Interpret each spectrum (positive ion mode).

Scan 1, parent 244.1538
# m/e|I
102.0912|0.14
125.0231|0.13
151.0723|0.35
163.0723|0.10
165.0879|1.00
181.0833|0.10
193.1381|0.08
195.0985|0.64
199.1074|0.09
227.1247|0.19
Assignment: Composition C12H22NO4+; not identified further. This scan alone may not settle the call. Much of the strong signal is not assigned to this ion. Eluted at 1.0 min.

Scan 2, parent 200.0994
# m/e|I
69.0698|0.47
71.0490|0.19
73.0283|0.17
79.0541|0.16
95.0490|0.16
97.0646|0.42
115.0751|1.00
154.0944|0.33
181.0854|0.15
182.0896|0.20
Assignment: Likely formula C10H14O4 ([M+H]+, ion C10H15O4+). The selected precursor is its M+1 isotope peak. Confidence 0.89. Eluted at 1.2 min.

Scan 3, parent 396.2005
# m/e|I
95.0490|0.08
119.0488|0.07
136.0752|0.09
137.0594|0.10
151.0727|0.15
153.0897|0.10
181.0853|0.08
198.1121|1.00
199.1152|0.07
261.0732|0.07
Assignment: Small ions: 137.0594 C8H9O2+, 136.0752 C8H10NO+, 95.0490 C6H7O+. No confident formula. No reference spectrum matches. Eluted at 1.2 min.

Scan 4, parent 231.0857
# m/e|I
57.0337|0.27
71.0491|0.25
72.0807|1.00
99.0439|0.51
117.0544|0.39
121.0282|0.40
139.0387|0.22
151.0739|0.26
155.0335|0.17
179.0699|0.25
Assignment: Composition C10H15O6+; not identified further. Confidence 0.93. Eluted at 1.3 min.
Annotated peaks: 57.0337 C3H5O+; 71.0491 C4H7O+; 99.0439 C5H7O2+; 117.0544 C5H9O3+; 121.0282 C7H5O2+; 139.0387 C7H7O3+; 155.0335 C7H7O4+

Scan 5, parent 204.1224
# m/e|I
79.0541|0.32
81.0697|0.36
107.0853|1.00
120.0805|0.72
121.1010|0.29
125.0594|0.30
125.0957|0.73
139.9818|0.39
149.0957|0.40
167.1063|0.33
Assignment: Ion formula probably C9H18NO4+. Confidence 0.86. Eluted at 1.3 min.
Annotated peaks: 79.0541 C6H7+; 81.0697 C6H9+; 107.0853 C8H11+; 125.0594 C7H9O2+; 125.0957 C8H13O+

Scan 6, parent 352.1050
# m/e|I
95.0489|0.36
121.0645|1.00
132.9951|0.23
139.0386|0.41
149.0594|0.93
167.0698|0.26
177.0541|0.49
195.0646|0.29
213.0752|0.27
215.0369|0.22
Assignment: Probably not a sample metabolite as such: calcium adduct ion, CaC15H22NO6+. Confidence 0.52. Eluted at 1.2 min.

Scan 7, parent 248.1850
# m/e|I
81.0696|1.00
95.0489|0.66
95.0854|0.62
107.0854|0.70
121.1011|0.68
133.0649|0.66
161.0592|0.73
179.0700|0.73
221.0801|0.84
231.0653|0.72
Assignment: Ion formula probably C12H26NO4+. This scan alone may not settle the call. Confidence 0.74. Eluted at 1.0 min.
Annotated peaks: 81.0696 C6H9+; 95.0489 C6H7O+; 95.0854 C7H11+; 107.0854 C8H11+; 121.1011 C9H13+; 133.0649 C9H9O+

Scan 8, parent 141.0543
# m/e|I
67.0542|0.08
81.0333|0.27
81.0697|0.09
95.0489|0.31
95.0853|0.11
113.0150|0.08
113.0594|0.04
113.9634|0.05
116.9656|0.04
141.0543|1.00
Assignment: Likely formula C7H8O3 ([M+H]+, ion C7H9O3+). Confidence 0.75. Eluted at 1.3 min.
Annotated peaks: 67.0542 C5H7+; 81.0333 C5H5O+; 95.0489 C6H7O+; 113.0594 C6H9O2+; 141.0543 C7H9O3+ precursor

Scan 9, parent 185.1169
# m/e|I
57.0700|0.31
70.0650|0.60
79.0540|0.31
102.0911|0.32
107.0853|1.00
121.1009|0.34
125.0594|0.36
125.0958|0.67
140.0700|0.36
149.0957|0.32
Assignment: Neutral losses: 2 H2O to 149.0957, C2H4O2 to 125.0958, CH2O2 + H2O to 121.1009. Small ions: 140.0700 C7H10NO2+, 125.0958 C8H13O+, 125.0594 C7H9O2+, 121.1009 C9H13+, 107.0853 C8H11+, 79.0540 C6H7+, 57.0700 C4H9+. No confident formula. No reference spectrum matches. Eluted at 1.1 min.

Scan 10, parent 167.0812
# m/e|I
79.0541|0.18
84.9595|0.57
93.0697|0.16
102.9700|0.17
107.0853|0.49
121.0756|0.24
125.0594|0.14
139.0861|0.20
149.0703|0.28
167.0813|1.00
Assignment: Likely formula C8H10N2O2 ([M+H]+, ion C8H11N2O2+). Eluted at 1.2 min.

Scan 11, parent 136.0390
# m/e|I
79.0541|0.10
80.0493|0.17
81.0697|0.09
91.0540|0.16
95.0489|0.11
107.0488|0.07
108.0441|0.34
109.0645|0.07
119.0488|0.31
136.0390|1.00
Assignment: Composition C7H6NO2+; not identified further. Eluted at 1.0 min.

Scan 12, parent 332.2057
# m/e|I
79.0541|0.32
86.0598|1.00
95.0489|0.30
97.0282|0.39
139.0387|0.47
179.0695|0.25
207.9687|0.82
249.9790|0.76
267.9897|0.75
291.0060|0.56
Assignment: Composition C16H30NO6+; not identified further. This scan alone may not settle the call. Eluted at 1.0 min.

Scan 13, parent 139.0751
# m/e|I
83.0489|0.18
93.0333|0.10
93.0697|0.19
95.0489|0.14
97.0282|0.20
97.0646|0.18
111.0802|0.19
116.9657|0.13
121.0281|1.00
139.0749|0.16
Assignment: Composition C8H11O2+; not identified further. Eluted at 1.0 min.

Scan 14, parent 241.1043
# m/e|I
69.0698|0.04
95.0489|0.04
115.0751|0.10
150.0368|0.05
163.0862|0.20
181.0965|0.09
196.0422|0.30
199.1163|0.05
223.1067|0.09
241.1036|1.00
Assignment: Ion formula probably C10H18NaO5+. This scan alone may not settle the call. Eluted at 1.3 min.

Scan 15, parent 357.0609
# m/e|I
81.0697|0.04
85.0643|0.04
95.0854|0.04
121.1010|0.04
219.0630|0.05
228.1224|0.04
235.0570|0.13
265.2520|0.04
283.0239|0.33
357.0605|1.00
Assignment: Small ions: 121.1010 C9H13+, 95.0854 C7H11+, 85.0643 C5H9O+, 81.0697 C6H9+. No confident formula. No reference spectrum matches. Eluted at 1.2 min.

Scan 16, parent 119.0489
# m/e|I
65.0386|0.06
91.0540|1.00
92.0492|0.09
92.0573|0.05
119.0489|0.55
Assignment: Composition C8H7O+; not identified further. Confidence 1.00. Eluted at 1.0 min.
Annotated peaks: 65.0386 C5H5+; 91.0540 C7H7+; 119.0489 C8H7O+ precursor
Chance of each structure: Phenylacetic acid, O=C(O)Cc1ccccc1 as [M+H-H2O]+ (0.30); 4-ethenylidenecyclohexa-2,5-dien-1-one, C=C=C1C=CC(=O)C=C1 as [M+H]+ (0.04); something else (0.66)

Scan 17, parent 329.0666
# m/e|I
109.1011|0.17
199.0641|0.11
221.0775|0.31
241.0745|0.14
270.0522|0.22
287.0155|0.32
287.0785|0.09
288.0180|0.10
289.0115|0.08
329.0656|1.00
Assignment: Small ions: 109.1011 C8H13+. No confident formula. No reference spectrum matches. Eluted at 1.1 min.

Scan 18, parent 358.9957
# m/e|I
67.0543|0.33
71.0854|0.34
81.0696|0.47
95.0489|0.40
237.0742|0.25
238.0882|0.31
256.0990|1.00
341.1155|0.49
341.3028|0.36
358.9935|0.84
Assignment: Likely formula C12H14Cl2N2O4 ([M+K]+, ion C12H14Cl2KN2O4+). This ion alone may not settle the call. Confidence 0.73. Eluted at 1.2 min.
Annotated peaks: 67.0543 C5H7+; 71.0854 C5H11+; 81.0696 C6H9+; 95.0489 C6H7O+; 358.9935 C12H14Cl2KN2O4+ precursor

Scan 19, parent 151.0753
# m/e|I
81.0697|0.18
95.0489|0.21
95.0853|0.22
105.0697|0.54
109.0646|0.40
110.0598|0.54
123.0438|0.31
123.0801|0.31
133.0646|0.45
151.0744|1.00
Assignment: Composition C9H11O2+; not identified further. Confidence 1.00. Eluted at 1.1 min.
Annotated peaks: 81.0697 C6H9+; 95.0489 C6H7O+; 95.0853 C7H11+; 105.0697 C8H9+; 109.0646 C7H9O+; 123.0438 C7H7O2+; 123.0801 C8H11O+; 133.0646 C9H9O+; 151.0744 C9H11O2+ precursor

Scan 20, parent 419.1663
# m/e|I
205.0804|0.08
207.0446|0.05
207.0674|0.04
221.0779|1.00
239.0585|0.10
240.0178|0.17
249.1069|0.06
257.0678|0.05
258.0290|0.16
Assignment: Ion formula probably C20H28NaO8+. Confidence 0.84. Eluted at 1.3 min.
Annotated peaks: 221.0779 C10H14NaO4+

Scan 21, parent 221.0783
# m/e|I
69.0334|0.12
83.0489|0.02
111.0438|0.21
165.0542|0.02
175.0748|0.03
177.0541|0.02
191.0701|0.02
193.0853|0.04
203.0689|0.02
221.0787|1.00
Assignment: Possibly a dimer of the ion at 111.0438. Small ions: 111.0438 C6H7O2+, 83.0489 C5H7O+, 69.0334 C4H5O+. No confident formula. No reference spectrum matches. Eluted at 1.0 min.

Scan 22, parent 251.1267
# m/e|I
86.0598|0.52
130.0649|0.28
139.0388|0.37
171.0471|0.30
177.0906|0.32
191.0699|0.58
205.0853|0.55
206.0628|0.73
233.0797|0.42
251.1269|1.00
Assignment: Likely formula C14H18O4 ([M+H]+, ion C14H19O4+). Confidence 0.80. Eluted at 1.3 min.
Annotated peaks: 139.0388 C7H7O3+; 177.0906 C11H13O2+; 191.0699 C11H11O3+; 205.0853 C12H13O3+; 251.1269 C14H19O4+ precursor

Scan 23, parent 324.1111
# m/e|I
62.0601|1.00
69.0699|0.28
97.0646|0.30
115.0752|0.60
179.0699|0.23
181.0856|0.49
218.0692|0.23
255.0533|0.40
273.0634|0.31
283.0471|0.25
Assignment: Small ions: 115.0752 C6H11O2+, 97.0646 C6H9O+, 69.0699 C5H9+, 62.0601 C2H8NO+. No confident formula. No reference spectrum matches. Eluted at 1.1 min.

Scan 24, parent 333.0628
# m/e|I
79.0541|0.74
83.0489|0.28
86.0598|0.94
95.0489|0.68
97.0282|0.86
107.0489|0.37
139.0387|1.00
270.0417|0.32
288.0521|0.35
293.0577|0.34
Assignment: Small ions: 139.0387 C7H7O3+, 107.0489 C7H7O+, 97.0282 C5H5O2+, 95.0489 C6H7O+, 86.0598 C4H8NO+, 83.0489 C5H7O+, 79.0541 C6H7+. Candidate ion formulas, none certain: C16H14ClN2O4+ (score 0.44, explains 87%). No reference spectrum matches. Eluted at 1.3 min.

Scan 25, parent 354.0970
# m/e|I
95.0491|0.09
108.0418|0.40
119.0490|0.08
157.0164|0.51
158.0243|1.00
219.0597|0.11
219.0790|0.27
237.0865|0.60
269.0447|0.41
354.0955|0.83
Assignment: Small ions: 95.0491 C6H7O+. No confident formula. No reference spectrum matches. Eluted at 1.2 min.

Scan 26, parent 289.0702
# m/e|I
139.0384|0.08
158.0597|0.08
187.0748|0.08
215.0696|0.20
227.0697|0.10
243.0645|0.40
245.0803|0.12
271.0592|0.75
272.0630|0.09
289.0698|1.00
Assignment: Ion formula probably C15H13O6+. This scan alone may not settle the call. Confidence 0.89. Eluted at 1.1 min.
Annotated peaks: 139.0384 C7H7O3+; 187.0748 C12H11O2+; 215.0696 C13H11O3+; 227.0697 C14H11O3+; 243.0645 C14H11O4+; 245.0803 C14H13O4+; 271.0592 C15H11O5+; 289.0698 C15H13O6+ precursor

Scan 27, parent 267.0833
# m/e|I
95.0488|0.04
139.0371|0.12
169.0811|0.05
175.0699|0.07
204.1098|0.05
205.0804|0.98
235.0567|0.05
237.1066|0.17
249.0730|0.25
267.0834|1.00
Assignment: Likely formula C11H16O6 ([M+Na]+, ion C11H16NaO6+). Eluted at 1.2 min.

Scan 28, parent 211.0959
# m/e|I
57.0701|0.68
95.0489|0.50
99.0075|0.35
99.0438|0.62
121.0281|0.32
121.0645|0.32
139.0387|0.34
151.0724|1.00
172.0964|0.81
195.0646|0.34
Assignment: Composition C11H15O4+; not identified further. Confidence 0.99. Eluted at 1.1 min.
Annotated peaks: 57.0701 C4H9+; 95.0489 C6H7O+; 99.0075 C4H3O3+; 99.0438 C5H7O2+; 121.0281 C7H5O2+; 121.0645 C8H9O+; 139.0387 C7H7O3+; 195.0646 C10H11O4+

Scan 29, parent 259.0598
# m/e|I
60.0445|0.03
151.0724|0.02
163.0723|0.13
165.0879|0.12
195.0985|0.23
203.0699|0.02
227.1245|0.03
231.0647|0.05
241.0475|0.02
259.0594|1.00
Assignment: Composition C14H11O5+; not identified further. This scan alone may not settle the call. Eluted at 1.2 min.

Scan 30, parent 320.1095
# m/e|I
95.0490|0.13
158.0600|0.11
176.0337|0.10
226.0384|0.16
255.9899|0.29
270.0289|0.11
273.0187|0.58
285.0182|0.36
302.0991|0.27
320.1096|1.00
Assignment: Ion formula probably C14H19NNaO6+. This scan alone may not settle the call. Eluted at 1.1 min.

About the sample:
Source: Alternaria
MS platform: Q Exactive
Material: fungal culture extract
Extract: ethyl acetate
Method: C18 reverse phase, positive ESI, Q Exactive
Time: 3 weeks
Data set: Chemical and Genetic Fungal Diversity
